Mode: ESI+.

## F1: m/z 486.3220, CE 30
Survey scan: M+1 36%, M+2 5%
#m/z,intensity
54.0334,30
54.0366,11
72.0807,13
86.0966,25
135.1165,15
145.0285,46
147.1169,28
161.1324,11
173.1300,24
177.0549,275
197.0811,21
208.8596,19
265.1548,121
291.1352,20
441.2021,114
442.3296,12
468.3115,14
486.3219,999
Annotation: C29H44NO5+; most likely C29H43NO5 as [M+H]+. No structure assigned. This scan alone may not settle the call. It comes off at 11.4 min.
Peak assignments: m/z 54.0334 C3H4N+ | m/z 72.0807 C4H10N+ | m/z 86.0966 C5H12N+ | m/z 135.1165 C10H15+ | m/z 145.0285 C9H5O2+ | m/z 147.1169 C11H15+ | m/z 161.1324 C12H17+ | m/z 177.0549 C10H9O3+ | m/z 197.0811 C10H13O4+ | m/z 468.3115 C29H42NO4+ (H2O lost) | m/z 486.3219 precursor

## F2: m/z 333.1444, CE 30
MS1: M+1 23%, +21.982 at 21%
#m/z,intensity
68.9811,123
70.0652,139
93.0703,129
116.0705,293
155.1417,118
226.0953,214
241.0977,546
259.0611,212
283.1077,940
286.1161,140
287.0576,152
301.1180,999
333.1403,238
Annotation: Best ion formula, uncertain: C17H21N2O5+. This spectrum alone may not be enough to confirm it. It comes off at 11.3 min.
Peak assignments: m/z 70.0652 C4H8N+ | m/z 93.0703 C7H9+ | m/z 116.0705 C5H10NO2+ | m/z 226.0953 C10H14N2O4+• | m/z 241.0977 C14H13N2O2+ (C3H8O3 lost) | m/z 259.0611 C14H11O5+ (C3H10N2 lost) | m/z 283.1077 C16H15N2O3+ (CH6O2 lost) | m/z 301.1180 C16H17N2O4+ (CH4O lost)

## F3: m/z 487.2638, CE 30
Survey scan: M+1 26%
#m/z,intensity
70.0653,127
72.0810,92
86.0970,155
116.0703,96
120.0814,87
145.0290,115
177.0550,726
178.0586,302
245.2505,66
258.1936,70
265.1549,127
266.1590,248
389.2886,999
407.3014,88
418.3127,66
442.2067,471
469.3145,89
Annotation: Losses from the precursor: C2H7N to 442.2067. Low-mass fragments fit 120.0814 C8H10N+, 116.0703 C5H10NO2+, 86.0970 C5H12N+, 72.0810 C4H10N+, 70.0653 C4H8N+. Possible markers: 86.0970 (leucine or isoleucine immonium). It comes off at 11.5 min.

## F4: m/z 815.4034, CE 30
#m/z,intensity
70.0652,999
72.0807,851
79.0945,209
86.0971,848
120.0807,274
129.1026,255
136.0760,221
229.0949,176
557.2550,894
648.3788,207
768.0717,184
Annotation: Low-mass fragments fit 136.0760 C8H10NO+, 129.1026 C6H13N2O+, 120.0807 C8H10N+, 72.0807 C4H10N+, 70.0652 C4H8N+. Possible markers: 136.0760 (tyrosine immonium), 120.0807 (phenylalanine immonium), 70.0652 (proline immonium). The spectrum may be mixed. It comes off at 11.5 min.

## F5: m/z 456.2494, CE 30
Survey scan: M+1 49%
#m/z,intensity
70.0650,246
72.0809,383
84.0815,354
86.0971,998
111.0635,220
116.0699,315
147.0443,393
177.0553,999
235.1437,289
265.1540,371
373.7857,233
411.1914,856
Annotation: Best ion formula, uncertain: C25H34N3O5+. It comes off at 11.2 min.
Peak assignments: m/z 70.0650 C4H8N+ | m/z 72.0809 C4H10N+ | m/z 84.0815 C5H10N+ | m/z 86.0971 C5H12N+ | m/z 116.0699 C5H10NO2+ | m/z 147.0443 C9H7O2+ | m/z 177.0553 C10H9O3+ | m/z 235.1437 C13H19N2O2+ | m/z 265.1540 C14H21N2O3+ | m/z 411.1914 C23H27N2O5+ (C2H7N lost)

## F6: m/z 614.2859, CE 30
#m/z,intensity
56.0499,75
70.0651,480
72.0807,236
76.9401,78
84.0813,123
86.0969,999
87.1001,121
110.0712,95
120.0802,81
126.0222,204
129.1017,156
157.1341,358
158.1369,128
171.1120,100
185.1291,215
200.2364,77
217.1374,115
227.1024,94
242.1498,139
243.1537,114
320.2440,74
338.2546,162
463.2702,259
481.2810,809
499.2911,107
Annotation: Tentatively 3-Sulfocholyltaurine, CC(CCC(=O)NCCS(=O)(=O)O)C1CCC2C3C(O)CC4CC(OS(=O)(=O)O)CCC4(C)C3CC(O)C12C or a related isomer (C26H45NO10S2, [M+NH4]+). Class: Steroids and steroid derivatives. The selected precursor is its M+1 isotope peak. The spectrum may be mixed. It comes off at 11.3 min.

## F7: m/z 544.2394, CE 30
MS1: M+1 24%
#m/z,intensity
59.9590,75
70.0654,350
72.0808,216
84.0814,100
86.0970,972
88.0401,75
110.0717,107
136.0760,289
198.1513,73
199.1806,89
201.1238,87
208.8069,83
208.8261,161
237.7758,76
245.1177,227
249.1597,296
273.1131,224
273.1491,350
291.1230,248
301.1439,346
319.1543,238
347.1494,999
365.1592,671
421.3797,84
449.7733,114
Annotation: Composition C25H38NO12+; not identified further. This scan alone may not settle the call. It comes off at 11.4 min.
Peak assignments: m/z 245.1177 C15H17O3+ | m/z 273.1131 C16H17O4+ | m/z 273.1491 C17H21O3+ | m/z 291.1230 C16H19O5+ | m/z 301.1439 C18H21O4+ | m/z 319.1543 C18H23O5+ | m/z 347.1494 C19H23O6+ | m/z 365.1592 C19H25O7+

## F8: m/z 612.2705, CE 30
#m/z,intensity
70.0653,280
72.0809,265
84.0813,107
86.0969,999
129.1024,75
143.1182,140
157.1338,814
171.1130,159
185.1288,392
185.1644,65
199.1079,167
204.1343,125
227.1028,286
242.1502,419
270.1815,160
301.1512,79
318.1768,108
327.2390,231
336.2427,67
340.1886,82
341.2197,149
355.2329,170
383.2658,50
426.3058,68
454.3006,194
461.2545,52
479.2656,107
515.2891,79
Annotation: C26H47N2O10S2+; most likely C26H43NO10S2 as [M+NH4]+. No structure assigned. The selected precursor is its M+1 isotope peak. The spectrum may be mixed. It comes off at 11.3 min.

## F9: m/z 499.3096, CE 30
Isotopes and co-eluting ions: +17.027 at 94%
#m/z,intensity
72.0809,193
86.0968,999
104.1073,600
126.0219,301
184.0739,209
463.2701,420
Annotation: Low-mass fragments fit 104.1073 C5H14NO+, 86.0968 C5H12N+, 72.0809 C4H10N+. Possible markers: 104.1073 (choline). It comes off at 11.2 min.

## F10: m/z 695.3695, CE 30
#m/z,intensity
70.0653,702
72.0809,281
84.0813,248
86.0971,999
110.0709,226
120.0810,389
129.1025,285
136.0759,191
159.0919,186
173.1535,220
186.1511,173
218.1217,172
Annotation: Low-mass fragments fit 173.1535 C10H21O2+, 159.0919 C10H11N2+, 136.0759 C8H10NO+, 129.1025 C6H13N2O+, 120.0810 C8H10N+, 110.0709 C5H8N3+, 84.0813 C5H10N+, 72.0809 C4H10N+, 70.0653 C4H8N+. Possible markers: 159.0919 (tryptophan immonium), 136.0759 (tyrosine immonium), 120.0810 (phenylalanine immonium). It comes off at 11.4 min.

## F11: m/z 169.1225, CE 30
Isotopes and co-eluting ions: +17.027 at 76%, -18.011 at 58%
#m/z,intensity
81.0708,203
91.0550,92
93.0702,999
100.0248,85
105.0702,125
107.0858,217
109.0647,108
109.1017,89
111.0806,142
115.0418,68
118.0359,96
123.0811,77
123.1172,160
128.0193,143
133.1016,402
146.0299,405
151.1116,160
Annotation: C10H17O2+; most likely C10H16O2 as [M+H]+. No structure assigned. It comes off at 11.5 min.
Peak assignments: m/z 81.0708 C6H9+ (C4H8O2 lost) | m/z 91.0550 C7H7+ (C3H10O2 lost) | m/z 93.0702 C7H9+ (C3H8O2 lost) | m/z 105.0702 C8H9+ (C2H8O2 lost) | m/z 107.0858 C8H11+ (C2H6O2 lost) | m/z 109.0647 C7H9O+ (C3H8O lost) | m/z 109.1017 C8H13+ (C2H4O2 lost) | m/z 111.0806 C7H11O+ (C3H6O lost) | m/z 123.0811 C8H11O+ (C2H6O lost) | m/z 123.1172 C9H15+ (CH2O2 lost) | m/z 133.1016 C10H13+ (2 H2O lost) | m/z 151.1116 C10H15O+ (H2O lost)

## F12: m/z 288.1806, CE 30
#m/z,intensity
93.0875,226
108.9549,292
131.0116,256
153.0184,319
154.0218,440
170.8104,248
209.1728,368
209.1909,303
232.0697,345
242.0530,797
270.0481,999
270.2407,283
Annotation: Composition C14H26NO5+; not identified further. This ion alone may not settle the call. The spectrum may be mixed. It comes off at 11.3 min.

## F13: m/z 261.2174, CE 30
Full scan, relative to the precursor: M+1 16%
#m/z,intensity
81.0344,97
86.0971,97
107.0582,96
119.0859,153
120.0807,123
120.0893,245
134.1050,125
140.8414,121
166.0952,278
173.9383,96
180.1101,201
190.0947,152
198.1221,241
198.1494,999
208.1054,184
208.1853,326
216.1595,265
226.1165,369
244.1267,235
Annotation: Losses from the precursor: C2H7N to 216.1595. It comes off at 11.3 min.

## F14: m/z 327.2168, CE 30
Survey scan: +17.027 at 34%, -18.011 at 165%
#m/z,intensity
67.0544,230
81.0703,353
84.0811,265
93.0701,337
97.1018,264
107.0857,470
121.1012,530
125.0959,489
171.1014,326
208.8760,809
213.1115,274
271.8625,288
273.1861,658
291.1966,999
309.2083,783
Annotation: Losses from the precursor: 2 H2O to 291.1966, 3 H2O to 273.1861. Low-mass fragments fit 171.1014 C9H15O3+, 125.0959 C8H13O+, 121.1012 C9H13+, 107.0857 C8H11+, 97.1018 C7H13+, 93.0701 C7H9+, 84.0811 C5H10N+, 81.0703 C6H9+, 67.0544 C5H7+. Possible markers: 84.0811 (lysine or pipecolate immonium). It comes off at 11.4 min.

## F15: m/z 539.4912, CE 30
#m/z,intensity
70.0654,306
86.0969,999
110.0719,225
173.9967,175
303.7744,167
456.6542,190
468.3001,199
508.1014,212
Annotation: Low-mass fragments fit 110.0719 C5H8N3+, 86.0969 C5H12N+, 70.0654 C4H8N+. Possible markers: 110.0719 (histidine immonium), 86.0969 (leucine or isoleucine immonium), 70.0654 (proline immonium). It comes off at 11.5 min.

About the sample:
Mass spectrometer: Thermo Q Exactive Orbitrap
Study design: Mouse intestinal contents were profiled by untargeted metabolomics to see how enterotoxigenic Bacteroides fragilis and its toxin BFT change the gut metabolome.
Run type: pooled QC
Sample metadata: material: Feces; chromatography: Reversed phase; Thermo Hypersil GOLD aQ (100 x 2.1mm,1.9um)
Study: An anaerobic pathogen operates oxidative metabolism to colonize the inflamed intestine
